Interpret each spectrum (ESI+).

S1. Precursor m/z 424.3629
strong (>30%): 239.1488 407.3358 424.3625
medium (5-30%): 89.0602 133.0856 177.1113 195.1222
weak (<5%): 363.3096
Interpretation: [M+NH4]+ of C22H46O6; probably Laureth-5, CCCCCCCCCCCCOCCOCCOCCOCCOCCO or a near isomer. Class: Organooxygen compounds. Estimated probability 0.78. Eluted at 106 s.
Fragment ions: 195.1222 = C8H19O5+; 239.1488 = C10H23O6+; 363.3096 = C20H43O5+ (loss of C2H7NO); 407.3358 = C22H47O6+ (loss of NH3); 424.3625 = C22H50NO6+ precursor
Ranked candidates for C22H46O6 [M+NH4]+: 0.78 Laureth-5, CCCCCCCCCCCCOCCOCCOCCOCCOCCO; 0.04 CCCCCCCCCCC(C)OCCOCCOCCOCCOCCO; 0.18 none of these

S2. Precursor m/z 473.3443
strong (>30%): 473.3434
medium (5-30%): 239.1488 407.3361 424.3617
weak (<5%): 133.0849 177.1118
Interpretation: Ion C24H50NaO7+, likely [M+Na]+ of C24H50O7; structure open. This ion alone may not settle the call. Estimated probability 0.89. Eluted at 106 s.
Fragment ions: 239.1488 = C10H23O6+; 407.3361 = C22H47O6+ (loss of C2H3NaO); 473.3434 = C24H50NaO7+ precursor

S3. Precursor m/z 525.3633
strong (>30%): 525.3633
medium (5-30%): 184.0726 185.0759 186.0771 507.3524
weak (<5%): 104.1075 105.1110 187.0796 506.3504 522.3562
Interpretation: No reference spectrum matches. Formula: undetermined. Precursor loses H2O to 507.3524. By mass alone: 104.1075 C5H14NO+. Eluted at 107 s.

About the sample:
Organism or sample type: Mus musculus
Material: plasma
Time: 10 months
Treatment: maternal control diet, no BPA
Project: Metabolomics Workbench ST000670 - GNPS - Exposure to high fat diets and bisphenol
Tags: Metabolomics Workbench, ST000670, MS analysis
